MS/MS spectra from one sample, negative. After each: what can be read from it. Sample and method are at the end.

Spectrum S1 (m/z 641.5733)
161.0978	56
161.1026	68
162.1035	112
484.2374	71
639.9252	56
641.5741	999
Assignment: Tentative composition C39H77O6-. A better scan would help confirm this. Retention 10.7 min.

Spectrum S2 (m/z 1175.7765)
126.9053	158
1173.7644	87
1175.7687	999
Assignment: Tentative composition C66H112O15P-. A better scan would help confirm this. Retention 10.7 min.

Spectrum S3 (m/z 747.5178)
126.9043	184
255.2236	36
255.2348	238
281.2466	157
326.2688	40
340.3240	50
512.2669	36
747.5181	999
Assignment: The ion is C40H76O10P-. A better scan would help confirm this. Retention 10.8 min.

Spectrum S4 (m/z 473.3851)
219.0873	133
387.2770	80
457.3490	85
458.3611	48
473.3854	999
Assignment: The ion is C27H53O6-. A better scan would help confirm this. Retention 10.8 min.

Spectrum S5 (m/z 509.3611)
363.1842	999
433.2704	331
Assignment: Tentative composition C27H54ClO6-. Another ion of the same compound would help confirm this. Much of the strong signal is not assigned to this ion. Retention 10.8 min.

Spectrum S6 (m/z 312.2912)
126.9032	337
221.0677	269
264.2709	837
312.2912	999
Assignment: C19H38NO2-; most likely C19H39NO2 as [M-H]-. No structure assigned. A better scan would help confirm this. Retention 10.8 min.
Structure candidates for C19H39NO2 [M-H]-, most likely first: CCCCCCCCCCCCCNC(CC(C)C)C(=O)O, p=0.09 | 2-aminononadecanoic acid, CCCCCCCCCCCCCCCCCC(N)C(=O)O, p=0.05 | octadecylcarbamic acid, CCCCCCCCCCCCCCCCCCNC(=O)O, p=0.03 | none of these, p=0.83

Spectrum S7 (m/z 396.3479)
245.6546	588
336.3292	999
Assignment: Tentative composition C24H46NO3-. A better scan would help confirm this. Retention 10.8 min.

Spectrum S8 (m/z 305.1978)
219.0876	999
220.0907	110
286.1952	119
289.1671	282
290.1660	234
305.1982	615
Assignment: Tentative composition C15H29O6-. A better scan would help confirm this. Retention 10.8 min.

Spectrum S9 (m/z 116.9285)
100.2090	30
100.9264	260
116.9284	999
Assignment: Reads as inorganic or metal-containing ion. A better scan would help confirm this. Retention 10.9 min.

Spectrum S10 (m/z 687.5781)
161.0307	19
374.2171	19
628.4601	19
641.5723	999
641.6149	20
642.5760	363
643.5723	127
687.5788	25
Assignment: Reads as inorganic or metal-containing ion. Retention 10.9 min.

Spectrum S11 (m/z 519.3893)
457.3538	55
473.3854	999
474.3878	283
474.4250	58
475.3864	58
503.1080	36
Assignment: Assigned ions: 473.3854 C27H53O6-, 457.3538 C26H49O6-. Tentative composition C28H55O8-. Retention 10.9 min.

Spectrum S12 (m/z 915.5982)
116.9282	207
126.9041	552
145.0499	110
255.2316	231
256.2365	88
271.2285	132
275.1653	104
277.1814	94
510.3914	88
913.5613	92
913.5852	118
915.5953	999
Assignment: Tentative composition C56H83O10-. A better scan would help confirm this. Retention 11.0 min.

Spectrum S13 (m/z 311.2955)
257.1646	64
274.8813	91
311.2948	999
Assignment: The ion is C20H39O2-. A better scan would help confirm this. Retention 11.0 min.

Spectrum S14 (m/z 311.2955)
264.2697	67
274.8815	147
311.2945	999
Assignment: Tentative composition C20H39O2-. Retention 11.0 min.

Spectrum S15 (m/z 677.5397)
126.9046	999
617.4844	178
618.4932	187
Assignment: Tentative composition C41H73O7-. A better scan would help confirm this. Much of the strong signal is not assigned to this ion. Retention 11.1 min.

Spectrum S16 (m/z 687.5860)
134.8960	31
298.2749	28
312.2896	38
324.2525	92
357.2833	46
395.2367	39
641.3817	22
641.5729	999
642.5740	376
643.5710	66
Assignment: Reads as inorganic or metal-containing ion. Retention 11.1 min.

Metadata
Source: Asparagopsis taxiformis
Acquired on: Bruker timsTOF
This injection: time: Winter; material: gametophyte thalli; sampling year: 2021; extract: crude extract; fractiontype: Crude
Dataset: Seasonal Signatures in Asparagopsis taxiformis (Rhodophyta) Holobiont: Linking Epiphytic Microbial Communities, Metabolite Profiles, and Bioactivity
